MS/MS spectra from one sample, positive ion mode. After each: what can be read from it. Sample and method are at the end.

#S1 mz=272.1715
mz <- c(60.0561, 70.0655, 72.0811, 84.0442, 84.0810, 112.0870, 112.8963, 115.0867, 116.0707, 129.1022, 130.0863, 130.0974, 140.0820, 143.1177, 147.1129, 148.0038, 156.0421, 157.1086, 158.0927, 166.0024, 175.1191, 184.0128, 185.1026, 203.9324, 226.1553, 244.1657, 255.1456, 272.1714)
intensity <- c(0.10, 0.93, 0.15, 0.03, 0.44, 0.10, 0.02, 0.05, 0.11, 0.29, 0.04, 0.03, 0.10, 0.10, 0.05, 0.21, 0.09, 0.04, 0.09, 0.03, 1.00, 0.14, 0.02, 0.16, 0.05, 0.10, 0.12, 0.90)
annotation <- c(NA, "C4H8N+", "C4H10N+", NA, "C5H10N+ loss of C6H12N4O3", "C5H10N3+ loss of C6H12N2O3", NA, "C5H11N2O+ loss of C6H11N3O2", "C5H10NO2+ loss of C6H12N4O", "C6H13N2O+ loss of C5H9N3O2", NA, NA, "C6H10N3O+ loss of C5H12N2O2", "C7H15N2O+ loss of C4H7N3O2", "C6H15N2O2+ loss of C5H7N3O", NA, NA, NA, "C6H12N3O2+ loss of C5H10N2O", NA, "C6H15N4O2+ loss of C5H7NO", NA, NA, NA, NA, NA, "C11H19N4O3+ loss of NH3", "C11H22N5O3+ (precursor)")
Call: Tentatively Prolylarginine, N=C(N)NCCCC(NC(=O)C1CCCN1)C(=O)O or a related isomer (C11H21N5O3, [M+H]+). Retention time: 15 s.
Structure candidates for C11H21N5O3 [M+H]+, most likely first: Prolylarginine, N=C(N)NCCCC(NC(=O)C1CCCN1)C(=O)O: 30%; other: 70%

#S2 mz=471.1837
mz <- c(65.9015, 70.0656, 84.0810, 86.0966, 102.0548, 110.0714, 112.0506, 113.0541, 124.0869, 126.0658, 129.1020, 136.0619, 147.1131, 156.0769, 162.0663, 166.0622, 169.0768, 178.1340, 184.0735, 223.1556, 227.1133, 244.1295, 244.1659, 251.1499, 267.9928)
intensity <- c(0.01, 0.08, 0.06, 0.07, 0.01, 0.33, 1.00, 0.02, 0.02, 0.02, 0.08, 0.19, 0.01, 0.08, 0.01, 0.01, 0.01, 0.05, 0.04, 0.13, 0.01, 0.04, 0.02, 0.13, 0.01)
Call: Ranked ion formulas (unconfirmed): C18H27N6O9+ (score 0.09, explains 98%). By mass alone: 156.0769 C6H10N3O2+, 136.0619 C5H6N5+, 112.0506 C4H6N3O+, 110.0714 C5H8N3+, 86.0966 C5H12N+, 84.0810 C5H10N+, 70.0656 C4H8N+. Often a marker: 136.0619 (protonated adenine), 110.0714 (histidine immonium); isomers are possible. Retention time: 20 s.

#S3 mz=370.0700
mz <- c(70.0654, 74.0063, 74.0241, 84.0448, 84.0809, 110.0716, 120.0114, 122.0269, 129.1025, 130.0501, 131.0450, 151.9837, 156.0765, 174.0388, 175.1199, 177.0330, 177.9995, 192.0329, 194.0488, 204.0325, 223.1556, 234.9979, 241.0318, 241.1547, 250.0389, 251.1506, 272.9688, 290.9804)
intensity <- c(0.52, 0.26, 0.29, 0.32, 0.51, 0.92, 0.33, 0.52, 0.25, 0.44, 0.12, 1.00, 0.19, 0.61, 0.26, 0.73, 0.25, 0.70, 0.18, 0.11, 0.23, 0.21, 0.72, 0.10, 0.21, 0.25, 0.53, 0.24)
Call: Ranked ion formulas (unconfirmed): C15H17FN3O3S2+ (score 0.87, explains 93%). The first would be C15H16FN3O3S2 as [M+H]+. Assuming C15H17FN3O3S2+: assigned ions: 241.0318 C14H9O2S+, 177.9995 C5H8NO2S2+, 174.0388 C7H9FNOS+, 156.0765 C6H10N3O2+, 151.9837 C3H6NO2S2+, 131.0450 C4H7N2O3+, 130.0501 C5H8NO3+, 129.1025 C6H13N2O+, 122.0269 C3H8NO2S+, 120.0114 C3H6NO2S+, 84.0809 C5H10N+, 84.0448 C4H6NO+, 74.0241 C2H4NO2+, 74.0063 C2H4NS+, 70.0654 C4H8N+. Retention time: 20 s.

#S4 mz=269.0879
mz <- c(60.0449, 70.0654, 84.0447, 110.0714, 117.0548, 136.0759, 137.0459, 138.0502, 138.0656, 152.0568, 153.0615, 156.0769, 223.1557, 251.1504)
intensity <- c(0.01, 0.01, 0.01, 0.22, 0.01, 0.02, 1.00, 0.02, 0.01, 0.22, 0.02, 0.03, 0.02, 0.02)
annotation <- c(NA, NA, NA, "C5H8N3+ loss of C5H5NO5", NA, NA, "C5H5N4O+ (*n1cnc2c(=O)nc[nH]c21)", NA, NA, NA, NA, NA, NA, NA)
Call: [M+H]+ of C10H12N4O5, probably Inosine, O=c1nc[nH]c2c1ncn2C1OC(CO)C(O)C1O. Likely class: Purine nucleosides. Retention time: 22 s.
Structure candidates for C10H12N4O5 [M+H]+, most likely first: Inosine, O=c1nc[nH]c2c1ncn2C1OC(CO)C(O)C1O: 70%; Allopurinol riboside, OCC1OC(n2ncc3c(O)ncnc32)C(O)C1O: 4%; other: 26%

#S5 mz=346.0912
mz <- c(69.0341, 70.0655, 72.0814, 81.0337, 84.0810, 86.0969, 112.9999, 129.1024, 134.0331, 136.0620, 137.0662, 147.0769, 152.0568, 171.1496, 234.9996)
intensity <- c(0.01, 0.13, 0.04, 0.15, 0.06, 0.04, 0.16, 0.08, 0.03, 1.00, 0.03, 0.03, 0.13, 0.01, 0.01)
annotation <- c(NA, "C4H8N+", NA, "C5H5O+", "C5H10N+", "C5H12N+", "CH6O4P+", "C6H13N2O+", NA, "C5H6N5+", NA, NA, "C5H6N5O+ loss of C6H11O5P", NA, NA)
Call: Tentatively COP(=O)(O)OCC1OC(n2cnc3c(N)ncnc32)CC1O or a related isomer (C11H16N5O6P, [M+H]+). Retention time: 23 s.
Structure candidates for C11H16N5O6P [M+H]+, most likely first: COP(=O)(O)OCC1OC(n2cnc3c(N)ncnc32)CC1O: 13%; COC1CC(n2cnc3c(N)ncnc32)OC1COP(=O)(O)O: 13%; other: 74%

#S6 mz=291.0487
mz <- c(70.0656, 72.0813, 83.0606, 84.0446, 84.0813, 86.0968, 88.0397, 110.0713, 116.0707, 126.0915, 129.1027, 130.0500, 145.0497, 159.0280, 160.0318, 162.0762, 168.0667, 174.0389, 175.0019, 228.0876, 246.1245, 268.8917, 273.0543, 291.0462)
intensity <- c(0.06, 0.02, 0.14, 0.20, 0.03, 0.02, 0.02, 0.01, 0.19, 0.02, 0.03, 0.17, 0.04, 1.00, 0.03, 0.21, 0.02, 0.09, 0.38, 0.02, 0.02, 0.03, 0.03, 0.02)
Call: Ranked ion formulas (unconfirmed): C8H12N4O6P+ (score 0.32, explains 84%). By mass alone: 130.0500 C5H8NO3+, 116.0707 C5H10NO2+, 84.0446 C4H6NO+, 83.0606 C4H7N2+, 70.0656 C4H8N+. Often a marker: 84.0446 (glutamate or glutamine fragment); isomers are possible. Retention time: 24 s.

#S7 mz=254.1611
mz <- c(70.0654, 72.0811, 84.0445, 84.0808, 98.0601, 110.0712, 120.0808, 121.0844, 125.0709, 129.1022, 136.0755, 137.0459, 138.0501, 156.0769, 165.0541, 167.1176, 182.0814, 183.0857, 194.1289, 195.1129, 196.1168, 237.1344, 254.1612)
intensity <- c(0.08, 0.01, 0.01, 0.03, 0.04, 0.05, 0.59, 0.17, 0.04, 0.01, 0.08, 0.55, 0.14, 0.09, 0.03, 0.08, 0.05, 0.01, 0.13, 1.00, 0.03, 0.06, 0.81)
annotation <- c("C4H8N+ loss of C7H12N4O2", NA, NA, NA, NA, "C5H8N3+ loss of C6H12N2O2", "C8H10N+ loss of C3H10N4O2", NA, NA, NA, "C8H10NO+ loss of C3H10N4O", "C5H5N4O+ loss of C6H15NO", NA, "C6H10N3O2+ loss of C5H10N2", NA, "C9H15N2O+ loss of C2H5N3O", NA, NA, "C10H16N3O+ loss of CH4N2O", "C10H15N2O2+ loss of CH5N3", NA, "C11H17N4O2+ loss of NH3", "C11H20N5O2+ (precursor)")
Call: Tentatively Verpacamide A, NC(N)=NCCCC1NC(=O)C2CCCN2C1=O or a related isomer (C11H19N5O2, [M+H]+). Retention time: 24 s.
Structure candidates for C11H19N5O2 [M+H]+, most likely first: Verpacamide A, NC(N)=NCCCC1NC(=O)C2CCCN2C1=O: 55%; other: 45%

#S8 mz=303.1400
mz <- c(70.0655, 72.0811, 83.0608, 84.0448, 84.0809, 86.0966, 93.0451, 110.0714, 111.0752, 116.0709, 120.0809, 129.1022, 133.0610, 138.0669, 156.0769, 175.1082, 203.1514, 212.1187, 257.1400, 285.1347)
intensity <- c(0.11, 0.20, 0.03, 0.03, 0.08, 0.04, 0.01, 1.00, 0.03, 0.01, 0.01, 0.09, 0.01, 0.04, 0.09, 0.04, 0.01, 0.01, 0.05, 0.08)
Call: By mass alone: 156.0769 C6H10N3O2+, 110.0714 C5H8N3+, 84.0809 C5H10N+, 72.0811 C4H10N+, 70.0655 C4H8N+. Often a marker: 110.0714 (histidine immonium); isomers are possible. Retention time: 25 s.

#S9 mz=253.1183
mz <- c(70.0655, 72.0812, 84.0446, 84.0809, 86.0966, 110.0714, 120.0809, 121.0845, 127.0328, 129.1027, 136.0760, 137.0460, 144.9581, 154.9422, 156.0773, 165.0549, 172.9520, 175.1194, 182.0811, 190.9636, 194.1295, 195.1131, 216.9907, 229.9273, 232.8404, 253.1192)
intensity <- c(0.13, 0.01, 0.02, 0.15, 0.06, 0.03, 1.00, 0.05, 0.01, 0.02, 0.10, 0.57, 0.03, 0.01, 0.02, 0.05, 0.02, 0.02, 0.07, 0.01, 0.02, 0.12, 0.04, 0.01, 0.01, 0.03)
annotation <- c("C4H8N+ loss of C8H9NO4", NA, NA, "C5H10N+ loss of C7H7NO4", "C5H12N+ loss of C7H5NO4", NA, "C8H10N+ loss of C4H7NO4", NA, NA, NA, "C8H10NO+ loss of C4H7NO3", NA, NA, NA, NA, "C9H9O3+ loss of C3H8N2O", NA, NA, "C9H12NO3+ loss of C3H5NO", NA, NA, "C10H15N2O2+ loss of C2H2O2", NA, NA, NA, "C12H17N2O4+ (precursor)")
Call: Tentatively H-Phe-Ser-OH, NC(Cc1ccccc1)C(=O)NC(CO)C(=O)O or a related isomer (C12H16N2O4, [M+H]+). Likely class: Carboxylic acids and derivatives. Retention time: 28 s.
Structure candidates for C12H16N2O4 [M+H]+, most likely first: H-Phe-Ser-OH, NC(Cc1ccccc1)C(=O)NC(CO)C(=O)O: 40%; CC(N)C(=O)NC(Cc1ccc(O)cc1)C(=O)O: 7%; other: 53%

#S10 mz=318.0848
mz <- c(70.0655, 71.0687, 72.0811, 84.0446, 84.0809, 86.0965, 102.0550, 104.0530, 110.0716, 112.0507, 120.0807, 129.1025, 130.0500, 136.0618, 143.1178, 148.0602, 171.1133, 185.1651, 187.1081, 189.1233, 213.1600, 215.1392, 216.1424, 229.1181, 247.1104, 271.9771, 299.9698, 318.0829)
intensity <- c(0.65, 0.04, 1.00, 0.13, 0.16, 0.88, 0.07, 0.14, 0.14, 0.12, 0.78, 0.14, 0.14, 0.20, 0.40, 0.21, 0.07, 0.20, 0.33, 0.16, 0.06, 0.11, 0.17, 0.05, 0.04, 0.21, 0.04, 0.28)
annotation <- c("C4H8N+", NA, "C4H10N+", "C4H6NO+", "C5H10N+", "C5H12N+", "C4H8NO2+", NA, "C5H8N3+", "C4H6N3O+", "C8H10N+ loss of C5H7KN2O4", "C6H13N2O+ loss of C7H4KNO3", "C5H8NO3+ loss of C8H9KN2O", NA, "C7H15N2O+ loss of C6H2KNO3", "C5H10NO4+ loss of C8H7KN2", "C8H15N2O2+ loss of C5H2KNO2", NA, "C8H15N2O3+ loss of C5H2KNO", NA, NA, NA, NA, NA, NA, NA, NA, "C13H17KN3O4+ (precursor)")
Call: Tentative composition C13H17KN3O4+. This ion alone may not settle the call. Retention time: 31 s.

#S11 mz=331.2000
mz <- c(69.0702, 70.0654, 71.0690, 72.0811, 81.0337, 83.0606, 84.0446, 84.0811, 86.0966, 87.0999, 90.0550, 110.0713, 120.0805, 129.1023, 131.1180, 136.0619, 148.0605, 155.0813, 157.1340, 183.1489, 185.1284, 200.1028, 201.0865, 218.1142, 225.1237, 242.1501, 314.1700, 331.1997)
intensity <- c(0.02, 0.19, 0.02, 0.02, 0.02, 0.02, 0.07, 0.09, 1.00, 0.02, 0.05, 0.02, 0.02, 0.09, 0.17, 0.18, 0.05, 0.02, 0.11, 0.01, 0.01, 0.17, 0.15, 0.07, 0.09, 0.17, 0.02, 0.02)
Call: Ranked ion formulas (unconfirmed): C19H27N2O3+ (score 0.15, explains 65%). By mass alone: 157.1340 C8H17N2O+, 136.0619 C5H6N5+, 131.1180 C6H15N2O+, 129.1023 C6H13N2O+, 90.0550 C3H8NO2+, 86.0966 C5H12N+, 84.0811 C5H10N+, 84.0446 C4H6NO+, 70.0654 C4H8N+. Often a marker: 136.0619 (protonated adenine), 86.0966 (leucine or isoleucine immonium), 70.0654 (proline immonium); isomers are possible. Retention time: 32 s.

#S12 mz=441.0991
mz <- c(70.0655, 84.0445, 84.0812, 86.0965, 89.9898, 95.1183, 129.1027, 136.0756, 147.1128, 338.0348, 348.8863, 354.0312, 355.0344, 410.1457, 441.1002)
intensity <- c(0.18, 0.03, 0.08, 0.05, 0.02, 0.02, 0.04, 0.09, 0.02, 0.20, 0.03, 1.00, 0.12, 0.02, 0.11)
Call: Ranked ion formulas (unconfirmed): C14H21N2O14+ (score 0.67, explains 77%); C15H25N2O9S2+ (score 0.33, explains 77%). The first would be C14H20N2O14 as [M+H]+. Assuming C14H21N2O14+: fragment formulas: 354.0312 C10H12NO13+, 338.0348 C10H12NO12+, 136.0756 C8H10NO+, 86.0965 C5H12N+, 84.0812 C5H10N+, 70.0655 C4H8N+. Retention time: 32 s.

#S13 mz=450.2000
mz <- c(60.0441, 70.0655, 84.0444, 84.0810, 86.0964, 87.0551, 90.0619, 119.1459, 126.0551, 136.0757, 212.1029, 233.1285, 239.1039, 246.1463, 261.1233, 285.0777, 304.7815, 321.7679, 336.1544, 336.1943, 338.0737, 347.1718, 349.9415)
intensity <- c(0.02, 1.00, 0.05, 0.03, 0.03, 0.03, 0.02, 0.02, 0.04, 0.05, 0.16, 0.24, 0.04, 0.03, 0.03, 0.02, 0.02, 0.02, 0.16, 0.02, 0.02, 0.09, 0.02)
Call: By mass alone: 136.0757 C8H10NO+, 70.0655 C4H8N+. Often a marker: 70.0655 (proline immonium); isomers are possible. Retention time: 34 s.

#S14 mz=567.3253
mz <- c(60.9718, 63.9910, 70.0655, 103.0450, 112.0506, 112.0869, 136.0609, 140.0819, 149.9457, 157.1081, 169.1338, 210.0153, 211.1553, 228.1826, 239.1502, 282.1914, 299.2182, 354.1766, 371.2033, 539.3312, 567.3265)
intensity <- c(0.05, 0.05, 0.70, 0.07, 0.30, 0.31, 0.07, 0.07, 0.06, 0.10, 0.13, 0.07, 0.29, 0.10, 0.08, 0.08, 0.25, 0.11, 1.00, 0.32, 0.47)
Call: Neutral losses: CO to 539.3312. By mass alone: 169.1338 C9H17N2O+, 157.1081 C6H13N4O+, 140.0819 C6H10N3O+, 112.0869 C5H10N3+, 112.0506 C4H6N3O+, 70.0655 C4H8N+. Often a marker: 70.0655 (proline immonium); isomers are possible. Retention time: 35 s.

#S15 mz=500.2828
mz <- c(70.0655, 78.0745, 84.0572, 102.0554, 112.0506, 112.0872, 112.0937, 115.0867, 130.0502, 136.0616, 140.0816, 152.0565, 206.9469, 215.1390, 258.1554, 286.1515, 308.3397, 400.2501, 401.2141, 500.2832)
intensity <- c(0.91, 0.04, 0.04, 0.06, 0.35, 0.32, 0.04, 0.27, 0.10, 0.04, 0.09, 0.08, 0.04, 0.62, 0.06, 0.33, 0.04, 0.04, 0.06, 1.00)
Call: By mass alone: 140.0816 C6H10N3O+, 130.0502 C5H8NO3+, 115.0867 C5H11N2O+, 112.0506 C4H6N3O+, 102.0554 C4H8NO2+, 70.0655 C4H8N+. Often a marker: 70.0655 (proline immonium); isomers are possible. Retention time: 40 s.

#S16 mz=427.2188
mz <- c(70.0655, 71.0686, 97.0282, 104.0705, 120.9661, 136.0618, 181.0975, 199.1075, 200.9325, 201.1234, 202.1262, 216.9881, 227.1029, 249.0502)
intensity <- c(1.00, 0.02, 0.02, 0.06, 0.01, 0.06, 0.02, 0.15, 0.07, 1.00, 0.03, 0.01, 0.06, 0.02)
annotation <- c("C4H8N+", NA, NA, "C4H10NO2+", NA, NA, NA, "C9H15N2O3+", NA, "C9H17N2O3+", NA, NA, "C10H15N2O4+", NA)
Call: Tentative composition C19H31N4O7+. Retention time: 42 s.
Structure candidates for C19H30N4O7 [M+H]+, most likely first: O=C(O)CCCNC(=O)C1CCCN1C(=O)C(CCC(=O)O)NC(=O)C1CCCN1 (in silico): 14%; other: 86%

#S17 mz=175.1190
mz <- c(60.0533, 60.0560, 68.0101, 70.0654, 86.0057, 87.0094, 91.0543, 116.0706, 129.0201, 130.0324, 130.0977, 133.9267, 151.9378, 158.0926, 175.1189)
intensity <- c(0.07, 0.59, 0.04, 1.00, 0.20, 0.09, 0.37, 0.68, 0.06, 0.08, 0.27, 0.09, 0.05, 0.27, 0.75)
annotation <- c(NA, NA, NA, "C4H8N+ loss of C2H7N3O2", NA, NA, NA, "C5H10NO2+ loss of CH5N3", NA, NA, "C5H12N3O+ loss of CH3NO", NA, NA, "C6H12N3O2+ loss of NH3", "C6H15N4O2+ (precursor)")
Call: [M+H]+ of C6H14N4O2; best candidate, uncertain: Arginine, NC(N)=NCCCC(N)C(=O)O. Retention time: 46 s.
Structure candidates for C6H14N4O2 [M+H]+, most likely first: Arginine, NC(N)=NCCCC(N)C(=O)O: 52%; 5-amino-2-(diaminomethylideneamino)pentanoic acid, NCCCC(N=C(N)N)C(=O)O: 3%; other: 45%

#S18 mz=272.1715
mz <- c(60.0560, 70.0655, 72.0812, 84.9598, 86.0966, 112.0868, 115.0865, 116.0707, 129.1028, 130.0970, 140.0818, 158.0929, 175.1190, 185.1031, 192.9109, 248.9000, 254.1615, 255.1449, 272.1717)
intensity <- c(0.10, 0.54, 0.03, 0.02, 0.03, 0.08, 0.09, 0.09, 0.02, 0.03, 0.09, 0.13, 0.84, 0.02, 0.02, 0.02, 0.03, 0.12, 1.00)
annotation <- c(NA, "C4H8N+", NA, NA, NA, "C5H10N3+ loss of C6H12N2O3", "C5H11N2O+ loss of C6H11N3O2", "C5H10NO2+ loss of C6H12N4O", NA, NA, "C6H10N3O+ loss of C5H12N2O2", "C6H12N3O2+ loss of C5H10N2O", "C6H15N4O2+ loss of C5H7NO", NA, NA, NA, NA, "C11H19N4O3+ loss of NH3", "C11H22N5O3+ (precursor)")
Call: [M+H]+ of C11H21N5O3; probably Prolylarginine, N=C(N)NCCCC(NC(=O)C1CCCN1)C(=O)O or a near isomer. Retention time: 49 s.
Structure candidates for C11H21N5O3 [M+H]+, most likely first: Prolylarginine, N=C(N)NCCCC(NC(=O)C1CCCN1)C(=O)O: 45%; other: 55%

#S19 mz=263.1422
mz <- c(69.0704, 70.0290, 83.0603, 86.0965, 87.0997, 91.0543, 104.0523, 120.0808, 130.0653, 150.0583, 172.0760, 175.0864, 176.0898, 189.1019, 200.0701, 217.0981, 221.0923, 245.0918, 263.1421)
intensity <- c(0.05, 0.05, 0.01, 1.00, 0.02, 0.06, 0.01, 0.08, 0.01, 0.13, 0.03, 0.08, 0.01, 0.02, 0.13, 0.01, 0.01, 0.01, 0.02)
annotation <- c("C5H9+ loss of C6H14N2O3S", "C3H4NO+ loss of C8H19NO2S", NA, "C5H12N+ loss of C6H11NO3S", NA, "C7H7+ loss of C4H16N2O3S", NA, "C8H10N+ loss of C3H13NO3S", NA, "C5H12NO2S+ loss of C6H11NO", NA, NA, NA, NA, NA, NA, NA, NA, "C11H23N2O3S+ (precursor)")
Call: [M+H]+ of C11H22N2O3S; probably Leu-met, CSCCC(NC(=O)C(N)CC(C)C)C(=O)O or a near isomer. Retention time: 57 s.
Structure candidates for C11H22N2O3S [M+H]+, most likely first: Leu-met, CSCCC(NC(=O)C(N)CC(C)C)C(=O)O: 18%; H-Ile-Met-OH, CCC(C)C(N)C(=O)NC(CCSC)C(=O)O: 10%; other: 72%

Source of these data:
Sample origin: Mus musculus
Acquired on: Q Exactive
Study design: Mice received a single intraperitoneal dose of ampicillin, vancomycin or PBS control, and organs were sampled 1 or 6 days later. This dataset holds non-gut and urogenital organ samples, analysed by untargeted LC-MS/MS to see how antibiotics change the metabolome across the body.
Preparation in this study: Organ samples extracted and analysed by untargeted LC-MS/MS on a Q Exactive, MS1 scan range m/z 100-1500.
Material: spleen
Sex: female
Project: ABX 3D Mouse Plates 22-28
MassIVE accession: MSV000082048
